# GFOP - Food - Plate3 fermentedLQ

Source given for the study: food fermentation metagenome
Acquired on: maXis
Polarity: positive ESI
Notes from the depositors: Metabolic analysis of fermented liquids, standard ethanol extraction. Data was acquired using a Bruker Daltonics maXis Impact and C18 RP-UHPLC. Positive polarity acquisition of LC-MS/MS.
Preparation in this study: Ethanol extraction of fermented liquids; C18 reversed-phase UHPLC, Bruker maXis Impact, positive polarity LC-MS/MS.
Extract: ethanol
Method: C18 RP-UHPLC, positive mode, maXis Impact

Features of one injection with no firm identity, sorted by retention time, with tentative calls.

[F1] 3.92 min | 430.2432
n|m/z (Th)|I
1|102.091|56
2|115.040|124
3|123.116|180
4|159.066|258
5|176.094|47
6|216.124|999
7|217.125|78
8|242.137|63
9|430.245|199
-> Likely COC(=O)CCC(=O)OCCN1C(C)(C)CC(OC(=O)CCC(=O)OC)CC1(C)C (C21H35NO8, [M+H]+). Estimated probability 0.78.
Possible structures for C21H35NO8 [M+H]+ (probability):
  COC(=O)CCC(=O)OCCN1C(C)(C)CC(OC(=O)CCC(=O)OC)CC1(C)C: 78%
  something else: 22%
Annotated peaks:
  m/z 102.091 C5H12NO+
  m/z 115.040 C5H7O3+ (*C(=O)CCC(=O)OC)
  m/z 123.116 C9H15+
  m/z 159.066 C7H11O4+ (*CCOC(=O)CCC(=O)OC)
  m/z 216.124 C10H18NO4+
  m/z 242.137 C12H20NO4+
  m/z 430.245 precursor

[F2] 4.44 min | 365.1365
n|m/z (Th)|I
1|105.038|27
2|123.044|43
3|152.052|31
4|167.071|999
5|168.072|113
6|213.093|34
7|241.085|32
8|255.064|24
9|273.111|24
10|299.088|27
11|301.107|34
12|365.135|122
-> [M+Na]+ of C20H22O5; best candidate, uncertain: Di(propylene glycol) dibenzoate, CC(COCC(C)OC(=O)c1ccccc1)OC(=O)c1ccccc1. This ion alone may not settle the call. Estimated probability 0.55.
Annotated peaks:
  m/z 123.044 C7H7O2+
  m/z 167.071 C9H11O3+
  m/z 365.135 precursor

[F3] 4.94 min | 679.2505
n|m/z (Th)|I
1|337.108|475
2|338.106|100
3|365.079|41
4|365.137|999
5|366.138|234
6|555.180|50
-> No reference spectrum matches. Candidate ion formulas, none certain: C38H40NaO10+ (100% of fragment height).
